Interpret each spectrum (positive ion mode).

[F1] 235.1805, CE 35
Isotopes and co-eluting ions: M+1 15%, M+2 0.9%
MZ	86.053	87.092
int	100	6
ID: Best ion formula, uncertain: C14H23N2O+. Much of the strong signal is not assigned to this ion. Retention 16.7 min.

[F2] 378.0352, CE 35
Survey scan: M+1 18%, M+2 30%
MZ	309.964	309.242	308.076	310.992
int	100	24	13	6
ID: Reads as inorganic or metal-containing ion. This scan alone may not settle the call. Retention 16.7 min.

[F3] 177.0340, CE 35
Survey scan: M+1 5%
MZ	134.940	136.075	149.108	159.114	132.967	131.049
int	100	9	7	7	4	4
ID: Reads as inorganic or metal-containing ion. This scan alone may not settle the call. Retention 16.6 min.

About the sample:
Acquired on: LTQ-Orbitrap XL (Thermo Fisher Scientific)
This injection: blank injection
Project: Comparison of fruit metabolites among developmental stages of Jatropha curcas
